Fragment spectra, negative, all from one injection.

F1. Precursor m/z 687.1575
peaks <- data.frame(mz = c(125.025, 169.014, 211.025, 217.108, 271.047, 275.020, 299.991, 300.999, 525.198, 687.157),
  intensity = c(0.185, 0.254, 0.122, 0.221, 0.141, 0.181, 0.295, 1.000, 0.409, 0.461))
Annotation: Low-mass fragments fit 125.025 C6H5O3-. No confident formula. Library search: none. Energy setting: 27.5.

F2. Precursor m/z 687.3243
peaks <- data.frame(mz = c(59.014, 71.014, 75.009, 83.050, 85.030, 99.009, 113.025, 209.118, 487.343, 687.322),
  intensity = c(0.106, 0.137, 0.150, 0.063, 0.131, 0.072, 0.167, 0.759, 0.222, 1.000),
  annotation = c("C2H3O2-", "C3H3O2-", "C2H3O3-", "C5H7O-", "C4H5O2-", "C4H3O3-", "C5H5O3-", "C12H17O3-", "C30H47O5-", "precursor"))
Annotation: Likely formula C33H52O15 ([M-H]-, ion C33H51O15-). Energy setting: 27.5.

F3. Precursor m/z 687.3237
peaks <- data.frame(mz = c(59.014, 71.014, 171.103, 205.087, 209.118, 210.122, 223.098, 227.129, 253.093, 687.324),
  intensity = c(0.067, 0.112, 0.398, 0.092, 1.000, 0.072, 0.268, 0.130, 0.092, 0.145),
  annotation = c("C2H3O2-", "C3H3O2-", "C9H15O3-", "C12H13O3-", "C12H17O3-", NA, "C12H15O4-", "C12H19O4-", "C9H17O8-", "precursor"))
Annotation: Likely formula C33H52O15 ([M-H]-, ion C33H51O15-). Energy setting: 27.5.

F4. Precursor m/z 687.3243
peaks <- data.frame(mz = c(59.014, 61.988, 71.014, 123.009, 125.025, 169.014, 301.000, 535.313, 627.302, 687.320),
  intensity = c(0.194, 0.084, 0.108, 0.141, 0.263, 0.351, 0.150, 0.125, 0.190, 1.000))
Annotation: Ranked ion formulas (unconfirmed): C33H51O15- 0.89. Assuming C33H51O15-: fragments: 627.302 C31H47O13-, 535.313 C26H47O11-, 169.014 C7H5O5-, 125.025 C6H5O3-, 71.014 C3H3O2-, 59.014 C2H3O2-. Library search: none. Energy setting: 27.5.

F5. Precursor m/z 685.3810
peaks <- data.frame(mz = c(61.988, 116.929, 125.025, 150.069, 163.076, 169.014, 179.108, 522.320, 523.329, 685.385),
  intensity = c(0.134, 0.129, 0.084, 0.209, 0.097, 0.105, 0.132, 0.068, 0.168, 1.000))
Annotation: Losses from the precursor: C6H10O5 to 523.329. Low-mass fragments fit 125.025 C6H5O3-. No confident formula. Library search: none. Energy setting: 27.5.

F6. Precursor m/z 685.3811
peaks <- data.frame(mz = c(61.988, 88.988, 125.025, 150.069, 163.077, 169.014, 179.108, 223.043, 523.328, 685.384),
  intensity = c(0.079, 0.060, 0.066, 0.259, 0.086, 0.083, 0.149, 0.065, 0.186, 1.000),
  annotation = c(NA, "C2HO4-", "C6H5O3-", "C9H10O2-•", "C10H11O2-", "C7H5O5-", "C11H15O2-", NA, "C29H47O8-", "precursor"))
Annotation: Ion formula probably C35H57O13-. Energy setting: 27.5.

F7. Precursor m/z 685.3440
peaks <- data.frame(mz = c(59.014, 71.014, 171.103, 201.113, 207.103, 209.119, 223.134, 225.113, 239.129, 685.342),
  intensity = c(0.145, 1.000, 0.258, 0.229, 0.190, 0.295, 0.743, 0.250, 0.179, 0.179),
  annotation = c("C2H3O2-", "C3H3O2-", "C9H15O3-", "C10H17O4-", "C12H15O3-", "C12H17O3-", "C13H19O3-", "C12H17O4-", "C13H19O4-", "precursor"))
Annotation: Ion formula probably C34H53O14-. Energy setting: 27.5.

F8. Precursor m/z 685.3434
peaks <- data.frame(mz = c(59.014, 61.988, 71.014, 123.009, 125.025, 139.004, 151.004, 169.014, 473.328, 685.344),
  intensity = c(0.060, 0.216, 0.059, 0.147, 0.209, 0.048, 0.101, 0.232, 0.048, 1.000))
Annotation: Low-mass fragments fit 125.025 C6H5O3-, 71.014 C3H3O2-, 59.014 C2H3O2-. No confident formula. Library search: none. Energy setting: 27.5.

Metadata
Study organism: Syzygium hancei
Instrument: Q Exactive
Data set: Reference metabolome of Syzygium hancei, several tissues, redundant spectra removed
